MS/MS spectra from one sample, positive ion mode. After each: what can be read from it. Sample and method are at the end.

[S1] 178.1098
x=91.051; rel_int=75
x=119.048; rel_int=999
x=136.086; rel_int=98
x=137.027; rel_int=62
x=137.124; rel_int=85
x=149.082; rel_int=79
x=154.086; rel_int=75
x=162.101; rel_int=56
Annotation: Unassigned. Retention time: 579 s.

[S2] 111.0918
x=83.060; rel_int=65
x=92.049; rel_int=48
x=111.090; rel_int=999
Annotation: Ion formula C6H11N2+; adduct and structure open. This scan alone may not settle the call. Estimated probability 0.96. Retention time: 579 s.
Annotated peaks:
- 83.060: C4H7N2+

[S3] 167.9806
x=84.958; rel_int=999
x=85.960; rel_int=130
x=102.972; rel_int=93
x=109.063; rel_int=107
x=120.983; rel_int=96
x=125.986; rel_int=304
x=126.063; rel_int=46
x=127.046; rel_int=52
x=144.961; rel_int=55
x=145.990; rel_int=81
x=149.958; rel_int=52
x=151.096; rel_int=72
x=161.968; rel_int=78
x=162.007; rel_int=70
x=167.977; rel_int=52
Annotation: Reads as inorganic or metal-containing ion. Estimated probability 0.80. Retention time: 53 s.

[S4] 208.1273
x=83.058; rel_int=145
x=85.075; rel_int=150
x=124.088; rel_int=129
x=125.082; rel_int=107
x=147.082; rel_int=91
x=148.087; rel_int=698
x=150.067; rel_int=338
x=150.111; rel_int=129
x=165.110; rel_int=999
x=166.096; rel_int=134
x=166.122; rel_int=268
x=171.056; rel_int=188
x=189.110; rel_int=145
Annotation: Likely formula C10H14N4O ([M+H]+, ion C10H15N4O+). What was isolated is the M+1 isotope of that ion. Estimated probability 0.89. Retention time: 559 s.

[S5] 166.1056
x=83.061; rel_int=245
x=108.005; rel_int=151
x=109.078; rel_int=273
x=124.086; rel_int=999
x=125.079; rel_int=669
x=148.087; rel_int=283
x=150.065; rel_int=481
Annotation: By mass alone: 83.061 C4H7N2+. Retention time: 396 s.

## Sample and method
Acquired on: maXis
Study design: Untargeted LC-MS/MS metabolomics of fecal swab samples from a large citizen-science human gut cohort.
Run type: blank
Dataset: AmericanGut3K dataset
